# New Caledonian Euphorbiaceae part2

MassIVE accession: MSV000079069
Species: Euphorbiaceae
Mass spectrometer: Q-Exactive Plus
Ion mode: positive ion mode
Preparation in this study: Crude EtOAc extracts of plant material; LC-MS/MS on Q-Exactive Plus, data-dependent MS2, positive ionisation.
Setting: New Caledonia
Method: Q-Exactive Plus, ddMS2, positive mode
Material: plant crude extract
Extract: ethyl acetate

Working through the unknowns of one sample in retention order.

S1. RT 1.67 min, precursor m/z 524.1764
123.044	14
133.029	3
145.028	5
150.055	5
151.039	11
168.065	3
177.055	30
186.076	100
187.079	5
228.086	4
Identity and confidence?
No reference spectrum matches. No confident formula. Fragments with one fitting formula: 151.039 C8H7O3+, 123.044 C7H7O2+.

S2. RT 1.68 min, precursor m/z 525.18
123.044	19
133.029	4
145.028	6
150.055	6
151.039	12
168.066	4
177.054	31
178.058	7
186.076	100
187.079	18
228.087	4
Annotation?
Ion formula probably C24H30NO12+. The selected precursor is its M+1 isotope peak. (p = 0.86)

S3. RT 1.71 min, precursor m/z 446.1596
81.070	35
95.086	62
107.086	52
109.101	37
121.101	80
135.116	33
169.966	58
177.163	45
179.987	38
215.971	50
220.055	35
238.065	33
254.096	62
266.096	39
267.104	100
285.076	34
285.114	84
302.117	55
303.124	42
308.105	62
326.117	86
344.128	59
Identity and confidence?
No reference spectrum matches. No confident formula. Fragments with one fitting formula: 109.101 C8H13+, 107.086 C8H11+, 95.086 C7H11+, 81.070 C6H9+.

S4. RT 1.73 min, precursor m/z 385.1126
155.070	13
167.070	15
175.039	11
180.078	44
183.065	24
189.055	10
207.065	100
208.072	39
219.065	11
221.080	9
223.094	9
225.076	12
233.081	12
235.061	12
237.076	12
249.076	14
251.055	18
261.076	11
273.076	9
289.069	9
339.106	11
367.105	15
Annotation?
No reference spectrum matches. No confident formula. Fragments with one fitting formula: 155.070 C8H11O3+.

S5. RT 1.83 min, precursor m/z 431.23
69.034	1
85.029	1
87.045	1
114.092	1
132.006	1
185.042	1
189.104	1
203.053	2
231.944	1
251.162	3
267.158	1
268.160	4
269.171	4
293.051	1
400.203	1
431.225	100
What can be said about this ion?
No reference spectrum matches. No confident formula. Fragments with one fitting formula: 114.092 C6H12NO+, 85.029 C4H5O2+, 69.034 C4H5O+.

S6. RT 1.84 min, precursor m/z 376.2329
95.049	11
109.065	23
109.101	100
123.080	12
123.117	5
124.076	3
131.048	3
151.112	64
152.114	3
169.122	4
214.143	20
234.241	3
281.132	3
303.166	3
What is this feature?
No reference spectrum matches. No confident formula. Fragments with one fitting formula: 151.112 C10H15O+, 123.080 C8H11O+, 109.101 C8H13+, 109.065 C7H9O+, 95.049 C6H7O+.

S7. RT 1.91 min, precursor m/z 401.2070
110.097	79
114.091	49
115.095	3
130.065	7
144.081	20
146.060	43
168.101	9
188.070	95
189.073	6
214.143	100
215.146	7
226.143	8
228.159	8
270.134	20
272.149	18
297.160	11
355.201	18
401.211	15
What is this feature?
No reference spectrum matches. No confident formula. Fragments with one fitting formula: 146.060 C9H8NO+, 144.081 C10H10N+, 130.065 C9H8N+, 114.091 C6H12NO+, 110.097 C7H12N+.

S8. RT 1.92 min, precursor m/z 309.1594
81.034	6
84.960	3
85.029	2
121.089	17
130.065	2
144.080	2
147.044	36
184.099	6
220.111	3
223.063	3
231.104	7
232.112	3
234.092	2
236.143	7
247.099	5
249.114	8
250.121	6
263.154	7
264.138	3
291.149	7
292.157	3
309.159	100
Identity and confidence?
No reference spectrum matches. No confident formula. Fragments with one fitting formula: 130.065 C9H8N+, 85.029 C4H5O2+, 81.034 C5H5O+.

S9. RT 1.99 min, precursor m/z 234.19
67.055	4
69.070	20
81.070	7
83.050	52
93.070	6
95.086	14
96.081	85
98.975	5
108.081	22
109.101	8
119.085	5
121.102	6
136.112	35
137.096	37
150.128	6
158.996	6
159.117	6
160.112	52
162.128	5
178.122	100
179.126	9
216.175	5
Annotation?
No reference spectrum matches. No confident formula.

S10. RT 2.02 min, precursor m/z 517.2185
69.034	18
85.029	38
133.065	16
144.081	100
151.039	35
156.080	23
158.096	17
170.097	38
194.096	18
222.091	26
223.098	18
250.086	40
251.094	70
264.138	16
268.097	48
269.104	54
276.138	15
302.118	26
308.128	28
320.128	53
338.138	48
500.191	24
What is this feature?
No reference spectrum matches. No confident formula. Fragments with one fitting formula: 170.097 C12H12N+, 158.096 C11H12N+, 144.081 C10H10N+, 85.029 C4H5O2+, 69.034 C4H5O+.

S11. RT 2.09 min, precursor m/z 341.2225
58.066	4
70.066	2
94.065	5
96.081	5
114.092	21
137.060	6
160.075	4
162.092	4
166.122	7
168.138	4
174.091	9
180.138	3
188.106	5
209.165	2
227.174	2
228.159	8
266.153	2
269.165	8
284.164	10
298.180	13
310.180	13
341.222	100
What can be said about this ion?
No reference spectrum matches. No confident formula. Fragments with one fitting formula: 168.138 C10H18NO+, 114.092 C6H12NO+, 96.081 C6H10N+, 94.065 C6H8N+, 70.066 C4H8N+, 58.066 C3H8N+.

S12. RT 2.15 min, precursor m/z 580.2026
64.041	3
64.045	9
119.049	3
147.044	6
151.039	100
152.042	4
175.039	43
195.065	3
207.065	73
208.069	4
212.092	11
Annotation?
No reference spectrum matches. No confident formula. Fragments with one fitting formula: 151.039 C8H7O3+.

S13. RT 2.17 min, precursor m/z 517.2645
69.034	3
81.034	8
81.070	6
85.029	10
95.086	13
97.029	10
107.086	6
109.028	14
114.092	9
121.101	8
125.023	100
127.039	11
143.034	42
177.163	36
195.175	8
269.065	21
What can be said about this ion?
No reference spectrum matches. No confident formula. Fragments with one fitting formula: 127.039 C6H7O3+, 125.023 C6H5O3+, 114.092 C6H12NO+, 109.028 C6H5O2+, 107.086 C8H11+, 97.029 C5H5O2+, 95.086 C7H11+, 85.029 C4H5O2+, 81.070 C6H9+, 81.034 C5H5O+.

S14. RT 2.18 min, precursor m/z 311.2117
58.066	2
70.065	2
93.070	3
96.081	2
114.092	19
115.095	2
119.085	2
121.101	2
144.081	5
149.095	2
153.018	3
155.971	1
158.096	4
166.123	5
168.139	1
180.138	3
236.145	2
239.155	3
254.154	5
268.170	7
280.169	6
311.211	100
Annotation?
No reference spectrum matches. No confident formula. Fragments with one fitting formula: 168.139 C10H18NO+, 166.123 C10H16NO+, 158.096 C11H12N+, 144.081 C10H10N+, 119.085 C9H11+, 114.092 C6H12NO+, 96.081 C6H10N+, 93.070 C7H9+, 70.065 C4H8N+.

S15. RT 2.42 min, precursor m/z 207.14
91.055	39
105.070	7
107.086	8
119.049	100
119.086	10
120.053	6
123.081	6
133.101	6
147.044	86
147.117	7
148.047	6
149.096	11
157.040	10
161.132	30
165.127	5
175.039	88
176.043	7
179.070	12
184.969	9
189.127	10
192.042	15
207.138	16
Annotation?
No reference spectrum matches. No confident formula. Fragments with one fitting formula: 165.127 C11H17O+, 123.081 C8H11O+, 119.086 C9H11+, 107.086 C8H11+, 105.070 C8H9+, 91.055 C7H7+. Possible markers: 91.055 (benzyl or tropylium).
